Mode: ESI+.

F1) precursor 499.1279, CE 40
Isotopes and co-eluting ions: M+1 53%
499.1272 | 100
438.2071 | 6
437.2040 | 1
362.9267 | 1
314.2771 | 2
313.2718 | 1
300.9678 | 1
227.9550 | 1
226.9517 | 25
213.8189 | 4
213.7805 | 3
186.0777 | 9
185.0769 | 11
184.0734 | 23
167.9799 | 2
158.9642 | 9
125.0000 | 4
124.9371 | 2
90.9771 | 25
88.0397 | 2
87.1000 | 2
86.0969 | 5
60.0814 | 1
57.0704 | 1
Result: By mass alone: 88.0397 C3H6NO2+, 86.0969 C5H12N+. Retention 567 s.

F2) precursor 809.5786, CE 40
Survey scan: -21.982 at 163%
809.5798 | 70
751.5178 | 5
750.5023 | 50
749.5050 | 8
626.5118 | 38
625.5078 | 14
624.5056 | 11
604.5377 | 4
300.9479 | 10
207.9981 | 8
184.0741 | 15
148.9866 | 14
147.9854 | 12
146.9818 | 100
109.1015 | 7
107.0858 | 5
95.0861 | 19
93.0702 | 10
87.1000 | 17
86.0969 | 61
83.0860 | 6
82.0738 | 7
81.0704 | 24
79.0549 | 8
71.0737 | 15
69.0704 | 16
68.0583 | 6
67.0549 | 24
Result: By mass alone: 109.1015 C8H13+, 95.0861 C7H11+, 93.0702 C7H9+, 86.0969 C5H12N+, 83.0860 C6H11+, 81.0704 C6H9+, 79.0549 C6H7+, 69.0704 C5H9+, 67.0549 C5H7+. Retention 570 s.

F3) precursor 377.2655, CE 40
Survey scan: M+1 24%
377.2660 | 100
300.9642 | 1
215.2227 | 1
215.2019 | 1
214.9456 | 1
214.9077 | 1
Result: Composition C21H38NaO4+; not identified further. Another ion of the same compound would help confirm this. Retention 569 s.

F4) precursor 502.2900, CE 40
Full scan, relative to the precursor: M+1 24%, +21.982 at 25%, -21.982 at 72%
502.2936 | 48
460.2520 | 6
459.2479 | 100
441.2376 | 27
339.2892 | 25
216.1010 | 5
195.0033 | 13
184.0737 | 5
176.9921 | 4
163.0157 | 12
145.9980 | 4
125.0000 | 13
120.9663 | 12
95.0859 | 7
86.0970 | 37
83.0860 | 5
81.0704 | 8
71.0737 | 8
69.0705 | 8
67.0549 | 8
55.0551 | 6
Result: Ion C23H46NNaO7P+, likely [M+Na]+ of C23H46NO7P; structure open. This scan alone may not settle the call. Retention 572 s.
Peaks:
  502.2936 C23H46NNaO7P+ precursor
  459.2479 C21H41NaO7P+
  441.2376 C21H39NaO6P+
  195.0033 C3H9NaO6P+
  176.9921 C3H7NaO5P+
  145.9980 C2H6NNaO3P+
  95.0859 C7H11+
  86.0970 C5H12N+
  83.0860 C6H11+
  81.0704 C6H9+
  69.0705 C5H9+
  67.0549 C5H7+
  55.0551 C4H7+

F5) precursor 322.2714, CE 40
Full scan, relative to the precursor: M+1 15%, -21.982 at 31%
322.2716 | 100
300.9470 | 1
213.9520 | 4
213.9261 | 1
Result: Composition C18H37NNaO2+; not identified further. Another ion of the same compound would help confirm this. Retention 571 s.

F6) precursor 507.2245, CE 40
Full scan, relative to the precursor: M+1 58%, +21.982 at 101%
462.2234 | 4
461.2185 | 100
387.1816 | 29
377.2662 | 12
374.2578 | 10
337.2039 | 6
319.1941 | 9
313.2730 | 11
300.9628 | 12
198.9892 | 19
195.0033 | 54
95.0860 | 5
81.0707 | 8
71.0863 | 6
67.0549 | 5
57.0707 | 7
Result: By mass alone: 81.0707 C6H9+, 71.0863 C5H11+, 67.0549 C5H7+, 57.0707 C4H9+. Retention 570 s.

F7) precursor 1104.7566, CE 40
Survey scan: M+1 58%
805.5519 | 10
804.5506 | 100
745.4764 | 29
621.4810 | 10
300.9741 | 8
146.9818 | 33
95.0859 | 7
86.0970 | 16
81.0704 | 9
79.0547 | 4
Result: By mass alone: 95.0859 C7H11+, 86.0970 C5H12N+, 81.0704 C6H9+. Commonly read as 86.0970 (leucine or isoleucine immonium), though other structures fit. Retention 570 s.

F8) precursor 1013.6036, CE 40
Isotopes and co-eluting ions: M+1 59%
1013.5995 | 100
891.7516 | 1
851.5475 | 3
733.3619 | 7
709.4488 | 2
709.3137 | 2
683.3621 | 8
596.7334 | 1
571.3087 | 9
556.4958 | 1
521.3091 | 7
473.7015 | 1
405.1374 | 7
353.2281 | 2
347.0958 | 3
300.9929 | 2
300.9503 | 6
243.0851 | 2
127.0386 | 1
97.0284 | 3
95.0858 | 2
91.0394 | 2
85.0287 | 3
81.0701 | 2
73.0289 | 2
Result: By mass alone: 97.0284 C5H5O2+, 95.0858 C7H11+, 91.0394 C3H7O3+, 85.0287 C4H5O2+, 81.0701 C6H9+, 73.0289 C3H5O2+. Retention 570 s.

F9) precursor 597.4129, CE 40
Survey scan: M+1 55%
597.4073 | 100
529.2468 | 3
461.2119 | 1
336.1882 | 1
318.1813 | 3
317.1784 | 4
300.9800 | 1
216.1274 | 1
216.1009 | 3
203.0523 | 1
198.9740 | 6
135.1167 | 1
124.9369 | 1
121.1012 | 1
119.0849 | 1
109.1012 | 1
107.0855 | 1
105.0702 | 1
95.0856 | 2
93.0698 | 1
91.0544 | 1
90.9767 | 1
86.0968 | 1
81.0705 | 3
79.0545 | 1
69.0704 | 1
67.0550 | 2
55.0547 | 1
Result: By mass alone: 135.1167 C10H15+, 121.1012 C9H13+, 109.1012 C8H13+, 107.0855 C8H11+, 105.0702 C8H9+, 95.0856 C7H11+, 93.0698 C7H9+, 91.0544 C7H7+, 86.0968 C5H12N+, 81.0705 C6H9+, 79.0545 C6H7+, 69.0704 C5H9+, 67.0550 C5H7+, 55.0547 C4H7+. Commonly read as 91.0544 (benzyl or tropylium), though other structures fit. Retention 571 s.

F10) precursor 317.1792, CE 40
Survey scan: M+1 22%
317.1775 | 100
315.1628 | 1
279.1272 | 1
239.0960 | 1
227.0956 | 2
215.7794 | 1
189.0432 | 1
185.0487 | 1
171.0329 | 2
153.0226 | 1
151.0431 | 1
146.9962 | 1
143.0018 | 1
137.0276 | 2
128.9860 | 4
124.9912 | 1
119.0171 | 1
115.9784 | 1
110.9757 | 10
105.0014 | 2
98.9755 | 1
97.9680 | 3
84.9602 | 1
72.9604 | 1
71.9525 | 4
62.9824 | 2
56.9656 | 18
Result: Probably not a sample metabolite as such: calcium adduct ion, CaC18H29O2+. Retention 568 s.

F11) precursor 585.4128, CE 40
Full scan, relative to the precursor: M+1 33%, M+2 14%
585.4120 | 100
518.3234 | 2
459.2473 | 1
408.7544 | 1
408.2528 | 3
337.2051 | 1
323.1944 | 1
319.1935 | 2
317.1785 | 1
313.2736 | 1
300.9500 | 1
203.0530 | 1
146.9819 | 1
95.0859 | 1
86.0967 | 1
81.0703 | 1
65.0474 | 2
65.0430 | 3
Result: By mass alone: 95.0859 C7H11+, 86.0967 C5H12N+, 81.0703 C6H9+. Commonly read as 86.0967 (leucine or isoleucine immonium), though other structures fit. Retention 568 s.

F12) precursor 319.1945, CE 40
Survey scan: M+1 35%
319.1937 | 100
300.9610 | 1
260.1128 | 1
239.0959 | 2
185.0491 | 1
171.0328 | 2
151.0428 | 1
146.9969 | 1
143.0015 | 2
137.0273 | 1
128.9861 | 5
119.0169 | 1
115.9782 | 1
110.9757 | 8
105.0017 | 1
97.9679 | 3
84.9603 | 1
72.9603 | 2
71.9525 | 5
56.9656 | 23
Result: Probably not a sample metabolite as such: calcium adduct ion, CaC18H31O2+. Retention 567 s.

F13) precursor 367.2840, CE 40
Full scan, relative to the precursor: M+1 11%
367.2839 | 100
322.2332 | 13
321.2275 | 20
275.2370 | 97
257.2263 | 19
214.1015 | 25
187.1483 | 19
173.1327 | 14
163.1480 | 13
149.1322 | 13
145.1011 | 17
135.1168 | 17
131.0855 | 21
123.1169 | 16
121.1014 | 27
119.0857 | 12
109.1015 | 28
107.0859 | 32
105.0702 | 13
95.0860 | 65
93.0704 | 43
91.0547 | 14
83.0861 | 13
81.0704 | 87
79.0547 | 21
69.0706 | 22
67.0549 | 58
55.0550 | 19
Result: Tentatively the lipid MG 19:3 (C22H38O4, [M+H]+). Retention 568 s.
Peaks:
  367.2839 C22H39O4+ precursor
  275.2370 C19H31O+
  257.2263 C19H29+
  187.1483 C14H19+
  173.1327 C13H17+
  163.1480 C12H19+
  149.1322 C11H17+
  145.1011 C11H13+
  135.1168 C10H15+
  131.0855 C10H11+
  123.1169 C9H15+
  121.1014 C9H13+
  119.0857 C9H11+
  109.1015 C8H13+
  107.0859 C8H11+
  105.0702 C8H9+
  95.0860 C7H11+
  93.0704 C7H9+
  91.0547 C7H7+
  83.0861 C6H11+
  81.0704 C6H9+
  79.0547 C6H7+
  69.0706 C5H9+
  67.0549 C5H7+
  55.0550 C4H7+

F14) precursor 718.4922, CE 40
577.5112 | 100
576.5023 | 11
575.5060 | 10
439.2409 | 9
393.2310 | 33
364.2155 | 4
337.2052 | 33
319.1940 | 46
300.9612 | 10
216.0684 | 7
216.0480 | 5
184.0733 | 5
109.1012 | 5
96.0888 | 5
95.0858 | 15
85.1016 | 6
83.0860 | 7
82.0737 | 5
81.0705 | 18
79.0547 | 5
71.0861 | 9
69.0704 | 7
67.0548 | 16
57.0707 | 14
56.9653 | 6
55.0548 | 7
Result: By mass alone: 95.0858 C7H11+, 85.1016 C6H13+, 83.0860 C6H11+, 81.0705 C6H9+, 71.0861 C5H11+, 69.0704 C5H9+, 67.0548 C5H7+, 57.0707 C4H9+, 55.0548 C4H7+. The spectrum may be mixed. Retention 567 s.

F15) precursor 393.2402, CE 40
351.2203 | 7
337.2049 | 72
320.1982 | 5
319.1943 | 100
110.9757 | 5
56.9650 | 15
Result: Composition C21H38KO4+; not identified further. Another ion of the same compound would help confirm this. Some main peaks are unassigned, so the spectrum may be mixed. The spectrum may be mixed. Retention 569 s.

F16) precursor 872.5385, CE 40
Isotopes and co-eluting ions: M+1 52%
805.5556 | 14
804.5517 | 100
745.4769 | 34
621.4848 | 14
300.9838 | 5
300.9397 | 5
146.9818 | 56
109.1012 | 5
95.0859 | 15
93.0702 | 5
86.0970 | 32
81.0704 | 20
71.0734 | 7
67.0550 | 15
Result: By mass alone: 109.1012 C8H13+, 95.0859 C7H11+, 86.0970 C5H12N+, 81.0704 C6H9+, 67.0550 C5H7+. Commonly read as 86.0970 (leucine or isoleucine immonium), though other structures fit. Retention 567 s.

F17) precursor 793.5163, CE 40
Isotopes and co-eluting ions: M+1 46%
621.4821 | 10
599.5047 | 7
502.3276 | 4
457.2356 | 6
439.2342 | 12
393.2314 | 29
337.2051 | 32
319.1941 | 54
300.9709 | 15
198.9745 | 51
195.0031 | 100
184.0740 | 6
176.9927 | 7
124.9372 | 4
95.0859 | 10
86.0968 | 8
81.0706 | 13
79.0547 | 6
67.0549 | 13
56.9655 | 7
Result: By mass alone: 95.0859 C7H11+, 86.0968 C5H12N+, 81.0706 C6H9+, 79.0547 C6H7+, 67.0549 C5H7+. Retention 570 s.

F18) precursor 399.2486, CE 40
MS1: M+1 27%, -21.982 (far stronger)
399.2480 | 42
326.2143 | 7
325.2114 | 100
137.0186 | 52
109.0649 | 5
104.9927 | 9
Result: Not annotated. Retention 568 s.

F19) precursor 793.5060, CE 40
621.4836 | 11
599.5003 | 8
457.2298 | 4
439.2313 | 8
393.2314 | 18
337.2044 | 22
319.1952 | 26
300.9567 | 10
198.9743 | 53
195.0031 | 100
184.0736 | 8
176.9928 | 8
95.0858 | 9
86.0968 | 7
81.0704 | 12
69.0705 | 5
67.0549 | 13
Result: By mass alone: 95.0858 C7H11+, 86.0968 C5H12N+, 81.0704 C6H9+, 69.0705 C5H9+, 67.0549 C5H7+. Retention 571 s.

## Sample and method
Sample origin: Triticum aestivum
Acquired on: Thermo Q Exactive HF-X Orbitrap
Extract: 80% methanol
Material: grain
Method: positive polarity, C18
Strain: Zhoumai 22
Run details: sample source: wheat grains; cultivar: ZM22
Dataset: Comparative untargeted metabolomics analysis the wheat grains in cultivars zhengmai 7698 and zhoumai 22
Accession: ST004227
